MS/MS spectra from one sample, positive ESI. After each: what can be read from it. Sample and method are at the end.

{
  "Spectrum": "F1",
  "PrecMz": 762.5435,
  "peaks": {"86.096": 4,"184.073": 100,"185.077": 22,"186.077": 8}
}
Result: Best ion formula, uncertain: C44H77NO7P+. Likely class: Glycerophospholipids. (p = 0.78) The spectrum may be mixed. Eluted at 18.9 min. CE 27.5.

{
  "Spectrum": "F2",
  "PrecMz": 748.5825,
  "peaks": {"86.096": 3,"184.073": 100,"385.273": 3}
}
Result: Probably PC 33:0, C41H82NO8P, as [M+H]+. (p = 0.72). Eluted at 19.0 min. CE 27.5.

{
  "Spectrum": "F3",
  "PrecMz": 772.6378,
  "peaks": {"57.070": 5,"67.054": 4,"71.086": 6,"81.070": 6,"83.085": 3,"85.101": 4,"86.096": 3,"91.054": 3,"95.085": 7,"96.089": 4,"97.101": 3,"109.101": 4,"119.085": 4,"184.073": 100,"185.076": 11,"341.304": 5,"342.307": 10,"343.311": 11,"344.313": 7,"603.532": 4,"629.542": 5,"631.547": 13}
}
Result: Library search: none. Formula: undetermined. Fragments with one fitting formula: 95.085 C7H11+, 81.070 C6H9+, 71.086 C5H11+, 57.070 C4H9+. The spectrum may be mixed. Eluted at 19.0 min. CE 27.5.

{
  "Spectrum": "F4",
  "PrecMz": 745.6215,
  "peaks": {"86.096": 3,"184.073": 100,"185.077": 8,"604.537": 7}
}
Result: Probably SM 37:1;O2, C42H85N2O6P, as [M+H]+. (p = 0.88) The spectrum may be mixed. Eluted at 19.0 min. CE 27.5.

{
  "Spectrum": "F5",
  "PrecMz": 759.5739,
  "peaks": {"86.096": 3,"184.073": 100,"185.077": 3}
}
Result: Probably PC 34:2, C42H80NO8P, as [M+H]+. What was isolated is the M+1 isotope of that ion. (p = 0.86). Eluted at 19.0 min. CE 27.5.

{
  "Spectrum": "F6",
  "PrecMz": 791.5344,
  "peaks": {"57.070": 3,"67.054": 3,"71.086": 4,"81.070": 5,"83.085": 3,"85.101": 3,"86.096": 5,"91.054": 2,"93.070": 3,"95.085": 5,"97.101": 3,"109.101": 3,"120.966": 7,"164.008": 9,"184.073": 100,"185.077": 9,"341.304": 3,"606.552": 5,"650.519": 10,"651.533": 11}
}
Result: Best ion formula, uncertain: C43H78NNaO8P+. What was isolated is the M+1 isotope of that ion. (p = 0.76) The spectrum may be mixed. Eluted at 19.1 min. CE 27.5.

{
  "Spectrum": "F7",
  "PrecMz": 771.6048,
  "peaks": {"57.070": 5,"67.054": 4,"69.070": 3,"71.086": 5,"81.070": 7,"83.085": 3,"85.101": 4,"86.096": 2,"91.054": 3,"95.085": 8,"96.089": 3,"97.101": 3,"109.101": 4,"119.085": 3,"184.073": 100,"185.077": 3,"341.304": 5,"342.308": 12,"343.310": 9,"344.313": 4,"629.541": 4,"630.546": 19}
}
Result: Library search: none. Formula: undetermined. Fragments with one fitting formula: 95.085 C7H11+, 81.070 C6H9+, 71.086 C5H11+, 57.070 C4H9+. The spectrum may be mixed. Eluted at 19.1 min. CE 27.5.

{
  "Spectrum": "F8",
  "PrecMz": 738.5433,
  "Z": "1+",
  "peaks": {"67.054": [35, "C5H7+"],"69.070": [20, "C5H9+"],"79.054": [23, "C6H7+"],"81.070": [40, "C6H9+"],"91.054": [33, "C7H7+"],"93.070": [31, "C7H9+"],"95.085": [43, "C7H11+"],"97.065": [21, "C6H9O+"],"105.070": [23, "C8H9+"],"107.085": [24, "C8H11+"],"109.101": [19, "C8H13+"],"119.085": [31, "C9H11+"],"121.101": [25, "C9H13+"],"129.054": [28, "C6H9O3+"],"133.101": [26, "C10H13+"],"135.116": [19, "C10H15+"],"184.073": 42,"203.179": [34, "C15H23+"],"280.300": [34, "C19H38N+"],"293.283": [20, "C20H37O+"],"361.273": [100, "C23H37O3+"],"378.276": [69, "C19H41NO4P+"]}
}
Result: Best ion formula, uncertain: C42H77NO7P+. Likely class: Glycerophospholipids. (p = 0.75). Eluted at 19.1 min. CE 27.5.

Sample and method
MS platform: Thermo Q Exactive Orbitrap
Method: positive mode
Run type: pooled QC
Run details: chromatography: Reversed phase; Imtakt Cadenza CD-C18 (150 x 2.1mm, 3um); treatment: Control Diet; material: Heart
Project: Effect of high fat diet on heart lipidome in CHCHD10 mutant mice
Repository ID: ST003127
